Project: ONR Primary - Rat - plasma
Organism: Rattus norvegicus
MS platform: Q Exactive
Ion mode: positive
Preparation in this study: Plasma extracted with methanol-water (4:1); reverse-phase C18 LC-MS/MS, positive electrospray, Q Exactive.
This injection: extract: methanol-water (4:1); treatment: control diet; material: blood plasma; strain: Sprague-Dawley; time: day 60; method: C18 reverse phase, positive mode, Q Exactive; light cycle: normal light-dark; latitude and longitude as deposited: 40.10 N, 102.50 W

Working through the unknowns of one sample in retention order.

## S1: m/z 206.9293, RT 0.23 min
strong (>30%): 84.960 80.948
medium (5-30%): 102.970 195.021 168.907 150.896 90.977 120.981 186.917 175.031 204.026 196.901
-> Reads as inorganic or metal-containing ion.

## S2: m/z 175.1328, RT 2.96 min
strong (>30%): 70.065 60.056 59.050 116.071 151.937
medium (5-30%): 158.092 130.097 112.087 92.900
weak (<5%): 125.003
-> Low-mass fragments fit 130.097 C5H12N3O+, 116.071 C5H10NO2+, 59.050 C3H7O+.

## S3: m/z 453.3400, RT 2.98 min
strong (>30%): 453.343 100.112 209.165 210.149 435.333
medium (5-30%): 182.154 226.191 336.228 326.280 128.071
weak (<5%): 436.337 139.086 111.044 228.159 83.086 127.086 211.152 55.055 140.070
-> Low-mass fragments fit 139.086 C7H11N2O+, 128.071 C6H10NO2+, 127.086 C6H11N2O+, 111.044 C6H7O2+, 100.112 C6H14N+, 83.086 C6H11+.

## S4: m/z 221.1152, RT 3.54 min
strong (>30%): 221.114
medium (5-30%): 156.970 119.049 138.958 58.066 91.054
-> Low-mass fragments fit 91.054 C7H7+, 58.066 C3H8N+.

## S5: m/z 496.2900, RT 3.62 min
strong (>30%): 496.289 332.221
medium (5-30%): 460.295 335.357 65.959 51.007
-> Ion formula probably C26H42NO8+.
Peaks:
  496.289 = C26H42NO8+ (precursor)
  332.221 = C20H30NO3+ loss of C6H12O5
  51.007 = H3O3+

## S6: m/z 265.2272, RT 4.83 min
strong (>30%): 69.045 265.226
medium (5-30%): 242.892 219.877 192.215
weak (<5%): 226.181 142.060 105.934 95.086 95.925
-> Ion formula probably C16H29N2O+. A better scan would help confirm this.
Peaks:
  265.226 = C16H29N2O+ (precursor)
  95.086 = C7H11+ loss of C9H18N2O
  69.045 = C3H5N2+ loss of C13H24O
Candidates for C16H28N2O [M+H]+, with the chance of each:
  12% 1-cyclohexyl-2-imidazol-1-yl-4,4-dimethylpentan-3-ol, CC(C)(C)C(O)C(CC1CCCCC1)n1ccnc1
  88% none of these

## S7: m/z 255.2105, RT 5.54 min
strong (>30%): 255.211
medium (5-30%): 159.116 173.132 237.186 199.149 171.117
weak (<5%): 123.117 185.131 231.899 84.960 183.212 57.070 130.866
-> Ion formula probably C19H27+.
Peaks:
  255.211 = C19H27+ (precursor)
  199.149 = C15H19+ loss of C4H8
  173.132 = C13H17+ loss of C6H10
  171.117 = C13H15+ loss of C6H12
  159.116 = C12H15+ loss of C7H12
  123.117 = C9H15+ loss of C10H12
  57.070 = C4H9+ loss of C15H18

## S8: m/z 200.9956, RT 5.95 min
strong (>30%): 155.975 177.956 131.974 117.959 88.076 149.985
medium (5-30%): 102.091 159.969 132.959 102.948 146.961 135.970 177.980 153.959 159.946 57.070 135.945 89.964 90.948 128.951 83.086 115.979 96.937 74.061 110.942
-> Reads as inorganic or metal-containing ion.

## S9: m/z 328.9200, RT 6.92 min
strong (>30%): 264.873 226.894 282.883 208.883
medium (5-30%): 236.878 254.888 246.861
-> Reads as inorganic or metal-containing ion.

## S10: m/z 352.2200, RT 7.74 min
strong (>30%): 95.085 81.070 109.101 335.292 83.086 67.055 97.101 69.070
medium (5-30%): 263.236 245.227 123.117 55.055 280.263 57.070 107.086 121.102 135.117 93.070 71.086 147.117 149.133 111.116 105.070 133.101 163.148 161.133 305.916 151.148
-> Low-mass fragments fit 163.148 C12H19+, 151.148 C11H19+, 149.133 C11H17+, 147.117 C11H15+, 135.117 C10H15+, 133.101 C10H13+, 123.117 C9H15+, 121.102 C9H13+, 111.116 C8H15+, 109.101 C8H13+, 107.086 C8H11+, 105.070 C8H9+, 97.101 C7H13+, 95.085 C7H11+, 93.070 C7H9+, 83.086 C6H11+, 81.070 C6H9+, 71.086 C5H11+, 69.070 C5H9+, 67.055 C5H7+, 57.070 C4H9+, 55.055 C4H7+.

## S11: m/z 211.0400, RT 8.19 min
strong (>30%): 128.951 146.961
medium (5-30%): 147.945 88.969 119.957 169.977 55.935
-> Reads as inorganic or metal-containing ion.

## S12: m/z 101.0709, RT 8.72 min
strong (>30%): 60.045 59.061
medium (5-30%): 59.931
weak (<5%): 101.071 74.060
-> Ion formula probably C4H9N2O+.
Peaks:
  101.071 = C4H9N2O+ (precursor)
  74.060 = C3H8NO+ loss of HCN
  60.045 = C2H6NO+ loss of C2H3N
  59.061 = C2H7N2+ loss of C2H2O

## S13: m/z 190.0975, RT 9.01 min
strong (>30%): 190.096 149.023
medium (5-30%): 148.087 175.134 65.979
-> Ion formula probably C10H12N3O+. A better scan would help confirm this.
